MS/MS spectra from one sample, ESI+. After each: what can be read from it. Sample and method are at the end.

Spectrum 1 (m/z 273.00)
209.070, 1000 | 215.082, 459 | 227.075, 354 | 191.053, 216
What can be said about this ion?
Reads as inorganic or metal-containing ion. A better scan would help confirm this. Estimated probability 0.78. It comes off at 4.2 min.

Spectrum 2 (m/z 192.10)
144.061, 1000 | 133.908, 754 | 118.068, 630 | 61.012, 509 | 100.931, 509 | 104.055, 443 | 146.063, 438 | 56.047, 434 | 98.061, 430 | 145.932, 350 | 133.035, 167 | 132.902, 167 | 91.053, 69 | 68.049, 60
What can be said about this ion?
Reads as inorganic or metal-containing ion. A better scan would help confirm this. Estimated probability 0.78. It comes off at 4.2 min.

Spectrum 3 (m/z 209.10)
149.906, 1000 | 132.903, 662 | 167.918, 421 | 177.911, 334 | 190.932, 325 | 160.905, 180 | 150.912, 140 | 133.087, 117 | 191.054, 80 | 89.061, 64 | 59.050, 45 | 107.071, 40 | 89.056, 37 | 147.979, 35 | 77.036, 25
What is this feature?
Reads as inorganic or metal-containing ion. Estimated probability 0.80. It comes off at 4.2 min.

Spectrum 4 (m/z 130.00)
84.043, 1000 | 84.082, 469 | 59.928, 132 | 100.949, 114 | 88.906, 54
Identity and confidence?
Reads as inorganic or metal-containing ion. A better scan would help confirm this. Estimated probability 0.78. It comes off at 4.2 min.

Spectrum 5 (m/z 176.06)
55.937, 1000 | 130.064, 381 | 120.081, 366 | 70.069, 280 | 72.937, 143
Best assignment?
Reads as inorganic or metal-containing ion. A better scan would help confirm this. Estimated probability 0.78. It comes off at 4.2 min.

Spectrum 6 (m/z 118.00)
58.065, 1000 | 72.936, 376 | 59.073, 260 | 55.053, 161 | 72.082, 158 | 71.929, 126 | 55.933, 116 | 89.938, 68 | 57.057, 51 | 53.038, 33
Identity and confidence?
Reads as inorganic or metal-containing ion. A better scan would help confirm this. Estimated probability 0.78. It comes off at 4.2 min.

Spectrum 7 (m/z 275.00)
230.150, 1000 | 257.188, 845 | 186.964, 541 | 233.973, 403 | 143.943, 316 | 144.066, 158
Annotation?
Reads as inorganic or metal-containing ion. A better scan would help confirm this. Estimated probability 0.78. It comes off at 4.2 min.

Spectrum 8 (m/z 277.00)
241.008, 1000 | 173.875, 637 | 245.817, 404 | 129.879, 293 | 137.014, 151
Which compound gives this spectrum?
Reads as inorganic or metal-containing ion. A better scan would help confirm this. Estimated probability 0.78. It comes off at 4.2 min.

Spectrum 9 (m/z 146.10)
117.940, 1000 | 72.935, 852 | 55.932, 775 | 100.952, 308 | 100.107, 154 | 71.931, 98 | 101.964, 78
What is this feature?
Reads as inorganic or metal-containing ion. A better scan would help confirm this. Estimated probability 0.78. It comes off at 4.2 min.

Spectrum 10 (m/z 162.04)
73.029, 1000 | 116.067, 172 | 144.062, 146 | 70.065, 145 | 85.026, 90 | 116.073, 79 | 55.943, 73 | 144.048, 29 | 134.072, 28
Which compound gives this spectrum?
Small ions: 73.029 C3H5O2+. It comes off at 4.2 min.

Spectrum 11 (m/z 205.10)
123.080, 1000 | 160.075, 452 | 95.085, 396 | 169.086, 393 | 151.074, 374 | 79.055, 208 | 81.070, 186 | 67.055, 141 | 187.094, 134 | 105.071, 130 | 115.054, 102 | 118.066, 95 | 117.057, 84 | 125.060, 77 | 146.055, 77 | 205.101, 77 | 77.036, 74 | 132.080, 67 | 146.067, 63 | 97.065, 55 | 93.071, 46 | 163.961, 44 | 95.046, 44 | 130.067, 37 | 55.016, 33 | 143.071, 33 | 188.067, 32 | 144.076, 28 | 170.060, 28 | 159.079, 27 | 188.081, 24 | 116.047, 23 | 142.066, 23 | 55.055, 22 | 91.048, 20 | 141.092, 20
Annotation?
Small ions: 115.054 C9H7+, 97.065 C6H9O+, 95.085 C7H11+, 81.070 C6H9+, 79.055 C6H7+. It comes off at 4.2 min.

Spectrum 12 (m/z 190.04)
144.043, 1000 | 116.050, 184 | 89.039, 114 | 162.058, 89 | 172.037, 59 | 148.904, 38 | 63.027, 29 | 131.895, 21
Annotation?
Reads as inorganic or metal-containing ion. A better scan would help confirm this. Estimated probability 0.78. It comes off at 4.2 min.

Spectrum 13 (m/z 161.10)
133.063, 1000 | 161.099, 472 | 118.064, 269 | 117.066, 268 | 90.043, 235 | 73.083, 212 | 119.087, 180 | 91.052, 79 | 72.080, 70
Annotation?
Reads as inorganic or metal-containing ion. A better scan would help confirm this. Estimated probability 0.78. It comes off at 4.2 min.

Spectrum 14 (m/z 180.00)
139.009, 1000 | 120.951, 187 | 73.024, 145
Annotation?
Reads as inorganic or metal-containing ion. A better scan would help confirm this. Estimated probability 0.78. It comes off at 4.2 min.

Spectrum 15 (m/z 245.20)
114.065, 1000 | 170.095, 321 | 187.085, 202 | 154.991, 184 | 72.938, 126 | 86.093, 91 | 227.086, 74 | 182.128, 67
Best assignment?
Reads as inorganic or metal-containing ion. A better scan would help confirm this. Estimated probability 0.78. It comes off at 4.2 min.

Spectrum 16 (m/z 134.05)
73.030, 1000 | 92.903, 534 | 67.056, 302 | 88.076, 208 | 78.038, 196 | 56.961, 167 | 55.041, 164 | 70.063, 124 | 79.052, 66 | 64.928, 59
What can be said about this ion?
Reads as inorganic or metal-containing ion. A better scan would help confirm this. Estimated probability 0.78. It comes off at 4.2 min.

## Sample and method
Sample origin: Mus musculus
Acquired on: ABI Sciex 5600 TripleTOF
Study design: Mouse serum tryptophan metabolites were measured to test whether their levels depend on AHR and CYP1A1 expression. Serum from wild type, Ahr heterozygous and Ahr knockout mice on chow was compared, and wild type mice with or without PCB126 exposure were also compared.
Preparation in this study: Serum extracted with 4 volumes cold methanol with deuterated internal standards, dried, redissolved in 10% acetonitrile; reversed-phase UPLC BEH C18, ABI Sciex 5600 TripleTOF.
Sample: genotype: wild type; treatment: none (chow diet); material: serum; chromatography: Reversed phase; ACQUITY UPLC BEH C18 (100 x 2.1mm,1.7um)
Study: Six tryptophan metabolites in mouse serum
